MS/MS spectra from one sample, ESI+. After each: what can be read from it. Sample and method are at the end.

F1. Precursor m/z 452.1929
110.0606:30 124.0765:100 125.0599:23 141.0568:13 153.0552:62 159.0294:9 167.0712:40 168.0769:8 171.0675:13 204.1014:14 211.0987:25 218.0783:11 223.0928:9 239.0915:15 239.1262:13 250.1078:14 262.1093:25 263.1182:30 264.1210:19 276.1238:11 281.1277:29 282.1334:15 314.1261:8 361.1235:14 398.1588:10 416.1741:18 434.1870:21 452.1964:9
Mass differences fit 2 H2O to 416.1741. Formula candidates: C22H30NO9+ 0.34. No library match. Elutes at 171 s.

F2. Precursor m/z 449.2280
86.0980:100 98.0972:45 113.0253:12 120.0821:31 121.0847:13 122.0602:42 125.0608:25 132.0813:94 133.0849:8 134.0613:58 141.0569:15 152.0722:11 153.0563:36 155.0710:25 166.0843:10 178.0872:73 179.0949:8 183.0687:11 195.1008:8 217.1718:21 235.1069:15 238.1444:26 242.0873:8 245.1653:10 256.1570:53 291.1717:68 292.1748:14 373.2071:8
By mass alone: 153.0563 C8H9O3+, 132.0813 C9H10N+, 120.0821 C8H10N+, 98.0972 C6H12N+, 86.0980 C5H12N+. Formula: undetermined. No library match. Elutes at 181 s.

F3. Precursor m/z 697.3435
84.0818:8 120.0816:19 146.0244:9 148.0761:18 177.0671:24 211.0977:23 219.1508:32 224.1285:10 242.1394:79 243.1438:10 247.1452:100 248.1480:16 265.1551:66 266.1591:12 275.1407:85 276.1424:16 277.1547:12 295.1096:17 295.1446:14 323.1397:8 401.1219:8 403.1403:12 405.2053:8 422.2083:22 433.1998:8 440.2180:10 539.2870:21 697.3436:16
By mass alone: 120.0816 C8H10N+, 84.0818 C5H10N+. Formula: undetermined. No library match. Elutes at 210 s.

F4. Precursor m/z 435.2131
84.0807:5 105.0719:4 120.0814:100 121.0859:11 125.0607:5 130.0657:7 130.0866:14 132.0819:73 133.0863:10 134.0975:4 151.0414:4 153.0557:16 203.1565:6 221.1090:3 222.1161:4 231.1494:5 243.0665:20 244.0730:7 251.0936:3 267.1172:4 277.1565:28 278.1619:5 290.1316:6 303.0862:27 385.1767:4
By mass alone: 132.0819 C9H10N+, 130.0657 C9H8N+, 120.0814 C8H10N+. Formula candidates: C22H31N2O7+ 0.15. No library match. Elutes at 186 s.

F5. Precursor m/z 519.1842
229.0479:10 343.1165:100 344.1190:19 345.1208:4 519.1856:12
Formula candidates: C21H31N2O13+ 0.21. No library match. Elutes at 202 s.

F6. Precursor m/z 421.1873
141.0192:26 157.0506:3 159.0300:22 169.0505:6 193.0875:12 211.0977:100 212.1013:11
Fragments: 211.0977 C11H15O4+, 193.0875 C11H13O3+, 169.0505 C8H9O4+, 159.0300 C6H7O5+, 141.0192 C6H5O4+. Tentative composition C22H29O8+. Elutes at 176 s.

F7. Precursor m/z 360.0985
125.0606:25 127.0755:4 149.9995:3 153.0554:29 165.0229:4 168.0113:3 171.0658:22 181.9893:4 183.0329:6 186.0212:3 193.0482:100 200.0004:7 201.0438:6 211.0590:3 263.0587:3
Formula: undetermined. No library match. Elutes at 152 s.

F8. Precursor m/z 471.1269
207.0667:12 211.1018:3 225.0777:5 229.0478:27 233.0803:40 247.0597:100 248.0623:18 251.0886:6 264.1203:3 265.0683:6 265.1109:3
[2M+Na]+ of C11H12O5, probably Sinapic acid, COc1cc(C=CC(=O)O)cc(OC)c1O. Class: Cinnamic acids and derivatives. Another ion of the same compound would help confirm this. Elutes at 169 s.

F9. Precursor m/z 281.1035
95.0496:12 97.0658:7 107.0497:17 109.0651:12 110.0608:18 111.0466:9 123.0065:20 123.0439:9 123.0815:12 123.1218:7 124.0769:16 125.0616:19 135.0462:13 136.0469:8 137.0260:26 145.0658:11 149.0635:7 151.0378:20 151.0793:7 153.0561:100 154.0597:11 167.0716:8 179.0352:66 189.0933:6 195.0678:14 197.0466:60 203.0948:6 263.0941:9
Mass differences fit C6H10O4 to 135.0462. Fragment formulas: 197.0466 C9H9O5+, 179.0352 C9H7O4+, 153.0561 C8H9O3+. C14H17O6+; most likely C14H16O6 as [M+H]+. No structure assigned. Elutes at 140 s.

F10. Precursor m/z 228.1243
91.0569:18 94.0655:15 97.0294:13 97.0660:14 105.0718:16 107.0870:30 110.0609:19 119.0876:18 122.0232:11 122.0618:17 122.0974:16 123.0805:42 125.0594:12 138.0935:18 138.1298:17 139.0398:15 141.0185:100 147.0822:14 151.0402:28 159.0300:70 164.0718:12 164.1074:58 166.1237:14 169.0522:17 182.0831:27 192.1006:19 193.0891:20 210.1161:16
Mass differences fit C2H6O to 182.0831, C3H9N to 169.0522, CH2O2 + H2O to 164.1074. Tentative composition C11H18NO4+. Elutes at 164 s.

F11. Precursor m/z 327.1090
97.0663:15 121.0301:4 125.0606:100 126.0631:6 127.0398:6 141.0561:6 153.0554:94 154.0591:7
C15H19O8+; most likely C15H18O8 as [M+H]+. No structure assigned. Elutes at 182 s.

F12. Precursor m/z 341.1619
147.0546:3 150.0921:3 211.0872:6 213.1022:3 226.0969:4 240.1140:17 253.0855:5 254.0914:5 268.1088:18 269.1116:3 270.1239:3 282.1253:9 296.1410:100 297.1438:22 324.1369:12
Mass differences fit NH3 to 324.1369, CH3NO to 296.1410. Peaks explained: 324.1369 C18H18N3O3+, 296.1410 C17H18N3O2+, 282.1253 C16H16N3O2+, 268.1088 C15H14N3O2+, 240.1140 C14H14N3O+, 211.0872 C13H11N2O+. Tentatively aurantiomide C, CC(C)C=C1NC(=O)C(CCC(N)=O)n2c1nc1ccccc1c2=O (C18H20N4O3, [M+H]+). Elutes at 208 s.
Chance of each structure for C18H20N4O3 [M+H]+: aurantiomide C, CC(C)C=C1NC(=O)C(CCC(N)=O)n2c1nc1ccccc1c2=O, p=0.56; something else, p=0.44

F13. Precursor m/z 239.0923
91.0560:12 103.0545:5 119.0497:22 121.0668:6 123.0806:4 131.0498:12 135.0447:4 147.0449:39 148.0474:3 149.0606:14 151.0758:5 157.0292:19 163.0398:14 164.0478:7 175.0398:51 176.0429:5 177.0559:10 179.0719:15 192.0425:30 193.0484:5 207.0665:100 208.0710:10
Mass differences fit CH4O to 207.0665, C2H4O2 to 179.0719. Assigned ions: 207.0665 C11H11O4+, 175.0398 C10H7O3+, 147.0449 C9H7O2+. [M+H]+ of C12H14O5, probably Methyl sinapate, COC(=O)C=Cc1cc(OC)c(O)c(OC)c1. Class: Cinnamic acids and derivatives. Elutes at 199 s.
Chance of each structure for C12H14O5 [M+H]+: Methyl sinapate, COC(=O)C=Cc1cc(OC)c(O)c(OC)c1, p=0.72; methyl 5-hydroxy-4-methoxy-2-(1-methoxyethenyl)benzoate, C=C(OC)c1cc(OC)c(O)cc1C(=O)OC, p=0.07; something else, p=0.21

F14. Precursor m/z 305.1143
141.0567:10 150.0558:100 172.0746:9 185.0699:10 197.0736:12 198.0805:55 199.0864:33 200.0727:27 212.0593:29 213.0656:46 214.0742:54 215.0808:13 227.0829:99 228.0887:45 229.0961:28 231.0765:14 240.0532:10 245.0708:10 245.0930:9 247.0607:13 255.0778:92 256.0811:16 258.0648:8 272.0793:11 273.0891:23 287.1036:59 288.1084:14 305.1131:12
Mass differences fit H2O to 287.1036, CH4O to 273.0891. Main product ions: 227.0829 C13H11N2O2+, 150.0558 C8H8NO2+. C15H17N2O5+; most likely C15H16N2O5 as [M+H]+. No structure assigned. Elutes at 185 s.
Chance of each structure for C15H16N2O5 [M+H]+: COc1ccc(-c2c(N)cnc(C(=O)O)c2C)c(O)c1OC, p=0.32; something else, p=0.68

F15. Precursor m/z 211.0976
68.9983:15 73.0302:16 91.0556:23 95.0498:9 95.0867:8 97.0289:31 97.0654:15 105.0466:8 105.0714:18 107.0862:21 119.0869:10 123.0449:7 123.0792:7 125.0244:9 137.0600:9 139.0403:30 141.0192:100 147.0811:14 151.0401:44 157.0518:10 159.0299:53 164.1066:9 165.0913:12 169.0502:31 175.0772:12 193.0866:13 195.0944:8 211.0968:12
Mass differences fit H2O to 193.0866, C3H6 to 169.0502, CH2O2 to 165.0913, CH2O2 + H2O to 147.0811. Assigned ions: 151.0401 C8H7O3+, 141.0192 C6H5O4+. C11H15O4+; most likely C11H14O4 as [M+H]+. No structure assigned. Elutes at 161 s.

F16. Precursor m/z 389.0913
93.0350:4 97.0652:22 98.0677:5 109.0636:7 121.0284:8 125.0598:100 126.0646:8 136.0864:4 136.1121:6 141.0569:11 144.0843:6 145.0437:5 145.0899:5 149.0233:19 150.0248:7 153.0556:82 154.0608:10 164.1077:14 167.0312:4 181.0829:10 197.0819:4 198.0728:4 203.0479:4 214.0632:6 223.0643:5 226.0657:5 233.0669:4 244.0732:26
Tentative composition C19H17O9+. A better scan would help confirm this. Elutes at 179 s.

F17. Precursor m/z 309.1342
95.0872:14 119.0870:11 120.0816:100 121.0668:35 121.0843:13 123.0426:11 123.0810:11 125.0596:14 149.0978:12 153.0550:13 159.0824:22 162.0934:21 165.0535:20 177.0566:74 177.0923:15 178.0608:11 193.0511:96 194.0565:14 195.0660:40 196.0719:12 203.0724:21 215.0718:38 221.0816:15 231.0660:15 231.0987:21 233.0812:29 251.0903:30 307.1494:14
Mass differences fit C5H8O4 to 177.0923. By mass alone: 149.0978 C10H13O+, 121.0668 C8H9O+, 120.0816 C8H10N+, 119.0870 C9H11+, 95.0872 C7H11+. Formula: undetermined. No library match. Elutes at 201 s.

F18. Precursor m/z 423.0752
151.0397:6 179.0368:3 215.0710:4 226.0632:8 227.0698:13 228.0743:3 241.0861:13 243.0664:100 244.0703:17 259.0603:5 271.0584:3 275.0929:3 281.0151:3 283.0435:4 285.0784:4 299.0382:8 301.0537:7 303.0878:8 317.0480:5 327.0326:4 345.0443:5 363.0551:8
Formula candidates: C17H20NaO9S+ 0.12; C11H23N2O11S2+ 0.10. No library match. Elutes at 208 s.

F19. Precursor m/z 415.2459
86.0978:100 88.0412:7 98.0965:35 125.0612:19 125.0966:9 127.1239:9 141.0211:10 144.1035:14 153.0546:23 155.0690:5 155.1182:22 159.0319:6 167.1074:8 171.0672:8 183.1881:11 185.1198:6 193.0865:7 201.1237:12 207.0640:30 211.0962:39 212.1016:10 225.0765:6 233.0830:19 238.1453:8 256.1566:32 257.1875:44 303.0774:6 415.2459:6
Fragments: 257.1875 C13H25N2O3+, 256.1566 C13H22NO4+, 211.0962 C11H15O4+, 207.0640 C6H11N2O6+, 98.0965 C6H12N+, 86.0978 C5H12N+. Tentative composition C20H35N2O7+. Elutes at 177 s.

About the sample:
Organism: Penicillium brevicompactum
MS platform: impact HD
Study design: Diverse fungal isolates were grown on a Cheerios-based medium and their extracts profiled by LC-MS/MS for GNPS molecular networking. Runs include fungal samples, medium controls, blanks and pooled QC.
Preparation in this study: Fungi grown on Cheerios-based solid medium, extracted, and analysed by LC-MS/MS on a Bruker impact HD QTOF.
Material: fungal culture extract
Medium: Cheerios-based medium
Title: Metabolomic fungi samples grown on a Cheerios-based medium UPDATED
